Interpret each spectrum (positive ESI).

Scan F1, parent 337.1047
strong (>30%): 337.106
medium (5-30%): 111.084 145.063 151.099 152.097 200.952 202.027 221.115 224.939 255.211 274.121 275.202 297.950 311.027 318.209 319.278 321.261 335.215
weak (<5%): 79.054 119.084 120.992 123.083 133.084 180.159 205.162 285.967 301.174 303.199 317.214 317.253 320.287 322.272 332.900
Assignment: Best ion formula, uncertain: C18H18NaO5+. This ion alone may not settle the call. Retention 5.7 min.

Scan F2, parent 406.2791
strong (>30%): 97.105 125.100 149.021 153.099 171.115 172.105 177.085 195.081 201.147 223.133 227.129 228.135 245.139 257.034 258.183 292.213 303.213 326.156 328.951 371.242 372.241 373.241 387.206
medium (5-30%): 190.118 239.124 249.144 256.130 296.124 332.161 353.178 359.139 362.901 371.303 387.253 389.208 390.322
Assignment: The ion is C20H40NO7+. This scan alone may not settle the call. Some main peaks are unassigned, so the spectrum may be mixed. Retention 5.7 min.

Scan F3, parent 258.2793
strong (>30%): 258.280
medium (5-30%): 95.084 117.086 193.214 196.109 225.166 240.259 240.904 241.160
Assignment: Best ion formula, uncertain: C16H36NO+. This scan alone may not settle the call. Retention 5.8 min.

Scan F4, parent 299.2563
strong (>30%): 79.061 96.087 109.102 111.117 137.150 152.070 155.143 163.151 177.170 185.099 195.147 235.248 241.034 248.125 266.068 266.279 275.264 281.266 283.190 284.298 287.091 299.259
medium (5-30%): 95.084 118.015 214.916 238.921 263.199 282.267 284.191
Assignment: Best ion formula, uncertain: C18H35O3+. This scan alone may not settle the call. Some main peaks are unassigned, so the spectrum may be mixed. Retention 5.8 min.

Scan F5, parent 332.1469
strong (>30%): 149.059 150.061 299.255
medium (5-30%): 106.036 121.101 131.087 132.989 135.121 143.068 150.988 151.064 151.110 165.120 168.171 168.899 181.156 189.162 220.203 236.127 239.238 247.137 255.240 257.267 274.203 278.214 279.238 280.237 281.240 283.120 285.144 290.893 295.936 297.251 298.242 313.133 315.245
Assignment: Best ion formula, uncertain: C18H22NO5+. This scan alone may not settle the call. Some main peaks are unassigned, so the spectrum may be mixed. Retention 5.8 min.

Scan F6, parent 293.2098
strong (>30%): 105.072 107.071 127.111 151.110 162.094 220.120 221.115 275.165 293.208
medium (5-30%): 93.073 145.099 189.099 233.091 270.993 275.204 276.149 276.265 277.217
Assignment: Best ion formula, uncertain: C18H29O3+. The call may need more than this one scan. Retention 5.8 min.

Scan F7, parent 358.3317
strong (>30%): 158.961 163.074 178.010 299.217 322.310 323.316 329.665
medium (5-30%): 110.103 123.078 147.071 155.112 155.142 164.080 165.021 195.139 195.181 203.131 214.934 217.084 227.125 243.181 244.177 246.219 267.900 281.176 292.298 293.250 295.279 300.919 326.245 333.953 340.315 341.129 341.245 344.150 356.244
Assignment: Best ion formula, uncertain: C21H44NO3+. Some main peaks are unassigned, so the spectrum may be mixed. Retention 5.8 min.

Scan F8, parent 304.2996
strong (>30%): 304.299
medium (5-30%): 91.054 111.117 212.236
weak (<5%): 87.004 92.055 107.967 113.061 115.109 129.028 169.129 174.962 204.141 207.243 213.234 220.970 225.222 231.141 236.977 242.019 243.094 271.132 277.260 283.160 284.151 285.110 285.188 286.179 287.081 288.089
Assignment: The ion is C21H38N+. Retention 5.9 min.

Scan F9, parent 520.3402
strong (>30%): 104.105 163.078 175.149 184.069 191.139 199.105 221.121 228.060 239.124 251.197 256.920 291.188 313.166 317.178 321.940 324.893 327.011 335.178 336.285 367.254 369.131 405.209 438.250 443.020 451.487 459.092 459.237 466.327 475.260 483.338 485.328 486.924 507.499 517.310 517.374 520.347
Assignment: The ion is C26H51NO7P+. This scan alone may not settle the call. Some main peaks are unassigned, so the spectrum may be mixed. Retention 5.9 min.

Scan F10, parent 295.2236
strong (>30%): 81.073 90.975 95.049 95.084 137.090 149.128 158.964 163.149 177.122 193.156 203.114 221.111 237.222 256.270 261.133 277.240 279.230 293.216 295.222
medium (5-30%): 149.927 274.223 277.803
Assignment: Low-mass fragments fit 163.149 C12H19+, 149.128 C6H17N2O2+. Formula: undetermined. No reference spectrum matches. Retention 5.9 min.

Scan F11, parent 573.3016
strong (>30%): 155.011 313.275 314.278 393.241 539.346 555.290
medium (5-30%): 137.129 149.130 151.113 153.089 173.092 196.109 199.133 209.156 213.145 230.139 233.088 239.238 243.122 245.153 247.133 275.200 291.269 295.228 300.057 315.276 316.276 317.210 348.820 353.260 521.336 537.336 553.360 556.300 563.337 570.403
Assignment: Mass differences fit H2O to 555.290, C6H12O6 to 393.241. Low-mass fragments fit 151.113 C10H15O+. Formula: undetermined. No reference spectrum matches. Retention 5.9 min.

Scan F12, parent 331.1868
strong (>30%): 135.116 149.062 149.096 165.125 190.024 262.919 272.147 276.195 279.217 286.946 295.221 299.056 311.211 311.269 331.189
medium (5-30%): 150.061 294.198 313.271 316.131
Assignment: Best ion formula, uncertain: C18H28NaO4+. This ion alone may not settle the call. Some main peaks are unassigned, so the spectrum may be mixed. Retention 6.0 min.

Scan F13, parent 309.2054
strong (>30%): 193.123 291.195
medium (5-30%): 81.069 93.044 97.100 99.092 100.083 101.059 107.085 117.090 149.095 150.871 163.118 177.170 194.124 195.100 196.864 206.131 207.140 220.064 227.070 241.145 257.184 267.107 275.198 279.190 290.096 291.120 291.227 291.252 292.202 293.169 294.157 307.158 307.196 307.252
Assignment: Best ion formula, uncertain: C18H29O4+. Estimated probability 0.63. Retention 6.0 min.
Peaks:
  81.069: C6H9+
  97.100: C7H13+
  101.059: C5H9O2+
  107.085: C8H11+
  117.090: C6H13O2+
  149.095: C10H13O+
  193.123: C12H17O2+
  195.100: C11H15O3+
  207.140: C13H19O2+
  241.145: C13H21O4+ loss of C5H8
  291.195: C18H27O3+ loss of H2O

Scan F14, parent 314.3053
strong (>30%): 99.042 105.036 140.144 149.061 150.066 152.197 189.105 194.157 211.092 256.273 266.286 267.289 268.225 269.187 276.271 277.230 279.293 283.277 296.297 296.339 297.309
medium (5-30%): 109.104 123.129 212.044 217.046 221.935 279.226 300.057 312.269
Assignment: Best ion formula, uncertain: C19H40NO2+. Some main peaks are unassigned, so the spectrum may be mixed. Retention 6.0 min.

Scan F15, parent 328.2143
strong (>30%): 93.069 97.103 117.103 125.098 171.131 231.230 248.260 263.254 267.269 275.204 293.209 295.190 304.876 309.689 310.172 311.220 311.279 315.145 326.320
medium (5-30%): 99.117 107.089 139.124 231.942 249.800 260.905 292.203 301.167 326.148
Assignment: Best ion formula, uncertain: C17H30NO5+. The call may need more than this one scan. Some main peaks are unassigned, so the spectrum may be mixed. Retention 6.0 min.

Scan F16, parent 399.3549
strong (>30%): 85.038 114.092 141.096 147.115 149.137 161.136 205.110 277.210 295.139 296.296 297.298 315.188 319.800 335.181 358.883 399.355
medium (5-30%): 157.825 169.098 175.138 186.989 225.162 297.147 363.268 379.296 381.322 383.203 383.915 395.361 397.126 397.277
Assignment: The ion is C23H47N2O3+. This scan alone may not settle the call. Some main peaks are unassigned, so the spectrum may be mixed. Retention 6.0 min.

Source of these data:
Species: Homo sapiens
MS platform: maXis
Run details: material: skin swab, Foot; time: week 8; clinical group: healthy; method: C18 positive ESI, maXis Q-TOF; treatment: personal products resumed
Title: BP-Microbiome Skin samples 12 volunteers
